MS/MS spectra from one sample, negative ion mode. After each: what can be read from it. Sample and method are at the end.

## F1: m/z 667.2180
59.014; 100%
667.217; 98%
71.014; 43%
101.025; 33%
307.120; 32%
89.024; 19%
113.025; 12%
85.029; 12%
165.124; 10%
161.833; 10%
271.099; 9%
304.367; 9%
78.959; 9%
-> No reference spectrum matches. No confident formula. Small ions: 165.124 C6H17N2O3-, 113.025 C5H5O3-, 101.025 C4H5O3-, 89.024 C3H5O3-, 85.029 C4H5O2-, 71.014 C3H3O2-, 59.014 C2H3O2-. Commonly read as 89.024 (lactate), though other structures fit. Energy setting: 27.5.

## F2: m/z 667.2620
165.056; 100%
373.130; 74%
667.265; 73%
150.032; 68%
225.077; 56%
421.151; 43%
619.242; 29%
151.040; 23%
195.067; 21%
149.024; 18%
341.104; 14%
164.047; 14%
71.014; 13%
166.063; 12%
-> Tentative composition C32H43O15-. Confidence 0.84. Energy setting: 27.5.

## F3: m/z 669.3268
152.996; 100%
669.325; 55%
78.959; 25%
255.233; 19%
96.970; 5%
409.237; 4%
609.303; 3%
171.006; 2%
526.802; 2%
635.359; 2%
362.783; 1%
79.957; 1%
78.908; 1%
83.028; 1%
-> Tentative composition C30H54O14P-. Confidence 0.53. Energy setting: 27.5.

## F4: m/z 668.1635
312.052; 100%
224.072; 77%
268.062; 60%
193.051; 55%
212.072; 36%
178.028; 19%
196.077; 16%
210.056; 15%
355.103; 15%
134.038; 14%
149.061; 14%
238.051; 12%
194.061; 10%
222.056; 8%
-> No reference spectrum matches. Ranked ion formulas (unconfirmed): C32H30NO15- (97% of fragment height). Top candidate: [M-H]- of C32H31NO15. Energy setting: 27.5.

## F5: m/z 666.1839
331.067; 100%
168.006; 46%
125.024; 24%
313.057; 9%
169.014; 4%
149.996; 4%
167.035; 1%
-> Tentative composition C33H32NO14-. Confidence 0.62. Energy setting: 27.5.

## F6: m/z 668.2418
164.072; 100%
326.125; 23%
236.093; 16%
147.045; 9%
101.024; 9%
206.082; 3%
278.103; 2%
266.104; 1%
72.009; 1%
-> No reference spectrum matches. Ranked ion formulas (unconfirmed): C27H42NO18- (100% of fragment height); C28H46NO13S2- (100% of fragment height). Small ions: 101.024 C4H5O3-. Energy setting: 27.5.

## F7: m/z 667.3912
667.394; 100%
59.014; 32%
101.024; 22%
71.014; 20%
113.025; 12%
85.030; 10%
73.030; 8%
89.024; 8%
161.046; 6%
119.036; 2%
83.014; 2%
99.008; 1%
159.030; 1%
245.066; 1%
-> Tentative composition C32H59O14-. Energy setting: 27.5.

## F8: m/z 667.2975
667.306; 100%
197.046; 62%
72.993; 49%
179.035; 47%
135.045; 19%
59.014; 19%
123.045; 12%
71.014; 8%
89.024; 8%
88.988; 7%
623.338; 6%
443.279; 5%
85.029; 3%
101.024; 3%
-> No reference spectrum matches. Ranked ion formulas (unconfirmed): C33H47O14- (91% of fragment height). Top candidate: [M-H]- of C33H48O14. Small ions: 123.045 C7H7O2-, 89.024 C3H5O3-, 85.029 C4H5O2-, 72.993 C2HO3-, 71.014 C3H3O2-, 59.014 C2H3O2-. Energy setting: 27.5.

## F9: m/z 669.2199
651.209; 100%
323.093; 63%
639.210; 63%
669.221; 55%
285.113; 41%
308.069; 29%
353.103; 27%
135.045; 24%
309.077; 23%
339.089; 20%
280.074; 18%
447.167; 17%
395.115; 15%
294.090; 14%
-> Tentative composition C34H37O14-. Confidence 0.60. Energy setting: 27.5.

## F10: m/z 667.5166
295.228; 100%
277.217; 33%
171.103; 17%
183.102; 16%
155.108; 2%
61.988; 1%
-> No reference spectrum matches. Ranked ion formulas (unconfirmed): C39H71O8- (96% of fragment height); C40H67N4O4- (100% of fragment height). Small ions: 171.103 C9H15O3-. Energy setting: 27.5.

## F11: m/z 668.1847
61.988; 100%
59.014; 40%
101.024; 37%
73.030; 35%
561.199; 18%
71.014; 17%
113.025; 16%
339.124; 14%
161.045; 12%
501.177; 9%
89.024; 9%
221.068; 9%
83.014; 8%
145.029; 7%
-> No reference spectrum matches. Ranked ion formulas (unconfirmed): C29H34NO17- (98% of fragment height). Small ions: 113.025 C5H5O3-, 101.024 C4H5O3-, 89.024 C3H5O3-, 83.014 C4H3O2-, 73.030 C3H5O2-, 71.014 C3H3O2-, 59.014 C2H3O2-. Commonly read as 113.025 (hexuronic acid or hexose fragment), though other structures fit. Energy setting: 27.5.

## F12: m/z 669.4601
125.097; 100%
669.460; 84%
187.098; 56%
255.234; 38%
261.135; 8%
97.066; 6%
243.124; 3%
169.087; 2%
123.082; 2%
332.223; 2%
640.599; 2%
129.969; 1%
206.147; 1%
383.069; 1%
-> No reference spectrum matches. Ranked ion formulas (unconfirmed): C37H65O10- (76% of fragment height); C36H66N2O7P- (81% of fragment height). Small ions: 125.097 C8H13O-. Energy setting: 27.5.

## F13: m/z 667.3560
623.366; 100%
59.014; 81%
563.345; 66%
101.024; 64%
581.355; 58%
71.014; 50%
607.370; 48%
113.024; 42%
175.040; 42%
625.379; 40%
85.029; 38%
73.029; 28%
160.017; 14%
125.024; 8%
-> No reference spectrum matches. Ranked ion formulas (unconfirmed): C31H55O15- (92% of fragment height). Mass differences fit CO2 to 623.366, C3H2O3 to 581.355. Small ions: 125.024 C6H5O3-, 113.024 C5H5O3-, 101.024 C4H5O3-, 85.029 C4H5O2-, 73.029 C3H5O2-, 71.014 C3H3O2-, 59.014 C2H3O2-. Commonly read as 113.024 (hexuronic acid or hexose fragment), though other structures fit. Energy setting: 27.5.

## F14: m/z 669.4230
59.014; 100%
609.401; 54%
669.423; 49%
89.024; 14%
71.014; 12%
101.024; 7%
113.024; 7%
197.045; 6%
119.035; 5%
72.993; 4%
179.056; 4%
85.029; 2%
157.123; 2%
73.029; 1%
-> Tentative composition C36H61O11-. Confidence 0.79. Energy setting: 27.5.

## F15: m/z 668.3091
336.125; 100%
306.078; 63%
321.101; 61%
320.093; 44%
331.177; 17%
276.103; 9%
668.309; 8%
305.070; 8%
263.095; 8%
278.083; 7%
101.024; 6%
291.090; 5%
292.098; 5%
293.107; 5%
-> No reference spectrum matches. Ranked ion formulas (unconfirmed): C36H46NO11- (100% of fragment height). Small ions: 101.024 C4H5O3-. Energy setting: 27.5.

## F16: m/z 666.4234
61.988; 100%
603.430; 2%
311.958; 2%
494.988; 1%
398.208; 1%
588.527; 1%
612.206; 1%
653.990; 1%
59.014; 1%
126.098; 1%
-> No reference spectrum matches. No confident formula. Energy setting: 27.5.

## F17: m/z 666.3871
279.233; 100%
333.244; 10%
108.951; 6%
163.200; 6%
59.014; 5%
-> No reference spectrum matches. Ranked ion formulas (unconfirmed): C35H56NO11- (76% of fragment height); C32H60NO11S- (76% of fragment height). Small ions: 59.014 C2H3O2-. Energy setting: 27.5.

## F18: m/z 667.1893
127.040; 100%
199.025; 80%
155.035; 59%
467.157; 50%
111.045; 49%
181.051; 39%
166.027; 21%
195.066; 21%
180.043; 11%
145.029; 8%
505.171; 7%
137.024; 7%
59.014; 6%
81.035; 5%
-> Tentative composition C30H35O17-. Confidence 0.77. Energy setting: 27.5.

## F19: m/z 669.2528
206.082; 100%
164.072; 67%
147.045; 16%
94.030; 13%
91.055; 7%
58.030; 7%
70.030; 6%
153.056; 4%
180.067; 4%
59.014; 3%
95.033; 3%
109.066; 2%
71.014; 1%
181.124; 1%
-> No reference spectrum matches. No confident formula. Small ions: 94.030 C5H4NO-, 91.055 C7H7-, 70.030 C3H4NO-, 58.030 C2H4NO-. Energy setting: 27.5.

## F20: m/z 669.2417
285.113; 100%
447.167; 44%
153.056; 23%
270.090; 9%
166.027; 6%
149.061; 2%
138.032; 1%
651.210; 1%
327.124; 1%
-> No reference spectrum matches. Ranked ion formulas (unconfirmed): C31H41O16- (96% of fragment height). Small ions: 153.056 C8H9O3-. Energy setting: 27.5.

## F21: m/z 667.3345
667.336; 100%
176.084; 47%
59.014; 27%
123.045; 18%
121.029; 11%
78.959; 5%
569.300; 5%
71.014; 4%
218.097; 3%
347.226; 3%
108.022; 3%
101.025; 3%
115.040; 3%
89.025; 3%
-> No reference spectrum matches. No confident formula. Small ions: 123.045 C7H7O2-, 115.040 C5H7O3-, 101.025 C4H5O3-, 89.025 C3H5O3-, 71.014 C3H3O2-, 59.014 C2H3O2-. Energy setting: 27.5.

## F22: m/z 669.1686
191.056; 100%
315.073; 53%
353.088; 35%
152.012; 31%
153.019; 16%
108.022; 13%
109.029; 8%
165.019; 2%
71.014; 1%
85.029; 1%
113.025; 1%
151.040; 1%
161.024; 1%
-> Tentative composition C29H33O18-. Confidence 0.83. Energy setting: 27.5.

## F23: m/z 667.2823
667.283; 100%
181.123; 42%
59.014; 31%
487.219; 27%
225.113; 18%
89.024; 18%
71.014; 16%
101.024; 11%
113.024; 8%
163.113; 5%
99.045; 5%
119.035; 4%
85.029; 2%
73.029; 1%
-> Tentative composition C29H47O17-. Confidence 0.61. Energy setting: 27.5.

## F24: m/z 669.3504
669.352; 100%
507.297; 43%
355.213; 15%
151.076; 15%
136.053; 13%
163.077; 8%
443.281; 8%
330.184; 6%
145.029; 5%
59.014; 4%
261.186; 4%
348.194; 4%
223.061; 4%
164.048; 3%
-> Tentative composition C34H53O13-. Confidence 0.60. Energy setting: 27.5.

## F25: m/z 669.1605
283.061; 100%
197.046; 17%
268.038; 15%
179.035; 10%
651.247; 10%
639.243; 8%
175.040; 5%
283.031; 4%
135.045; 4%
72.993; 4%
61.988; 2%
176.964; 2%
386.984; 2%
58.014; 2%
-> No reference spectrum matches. Ranked ion formulas (unconfirmed): C29H34O16P- (73% of fragment height). Top candidate: [M-H]- of C29H35O16P. Energy setting: 27.5.

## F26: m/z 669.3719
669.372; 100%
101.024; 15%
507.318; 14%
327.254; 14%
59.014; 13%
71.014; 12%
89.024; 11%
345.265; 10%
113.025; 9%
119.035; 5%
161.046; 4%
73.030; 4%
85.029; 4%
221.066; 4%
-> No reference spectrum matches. Ranked ion formulas (unconfirmed): C31H57O15- (96% of fragment height); C32H53N4O11- (96% of fragment height). Mass differences fit C6H10O5 to 507.318, C12H20O10 to 345.265. Small ions: 161.046 C6H9O5-, 113.025 C5H5O3-, 101.024 C4H5O3-, 89.024 C3H5O3-, 85.029 C4H5O2-, 73.030 C3H5O2-, 71.014 C3H3O2-, 59.014 C2H3O2-. Commonly read as 161.046 (hexose fragment), 113.025 (hexuronic acid or hexose fragment), 89.024 (lactate), though other structures fit. Energy setting: 27.5.

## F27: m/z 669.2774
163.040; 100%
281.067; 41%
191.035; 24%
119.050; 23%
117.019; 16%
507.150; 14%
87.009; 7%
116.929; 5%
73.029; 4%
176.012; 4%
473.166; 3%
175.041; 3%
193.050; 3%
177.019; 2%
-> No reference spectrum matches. Ranked ion formulas (unconfirmed): C32H45O15- (94% of fragment height). Top candidate: [M-H]- of C32H46O15. Small ions: 87.009 C3H3O3-. Energy setting: 27.5.

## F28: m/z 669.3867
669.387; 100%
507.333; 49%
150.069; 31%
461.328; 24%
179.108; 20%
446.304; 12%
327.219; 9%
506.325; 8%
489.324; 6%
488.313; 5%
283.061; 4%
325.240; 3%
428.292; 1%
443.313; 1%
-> C35H57O12-; most likely C35H58O12 as [M-H]-. No structure assigned. Confidence 0.71. Energy setting: 27.5.

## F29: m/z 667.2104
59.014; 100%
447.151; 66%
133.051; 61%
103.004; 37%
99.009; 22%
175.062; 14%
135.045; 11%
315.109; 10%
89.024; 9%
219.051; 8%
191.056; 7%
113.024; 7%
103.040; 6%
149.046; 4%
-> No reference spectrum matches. Ranked ion formulas (unconfirmed): C27H39O19- (99% of fragment height); C38H36O9P- (99% of fragment height). Small ions: 113.024 C5H5O3-, 103.040 C4H7O3-, 103.004 C3H3O4-, 99.009 C4H3O3-, 89.024 C3H5O3-, 59.014 C2H3O2-. Energy setting: 27.5.

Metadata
Study organism: Coptis chinensis
Acquired on: Q Exactive
Project: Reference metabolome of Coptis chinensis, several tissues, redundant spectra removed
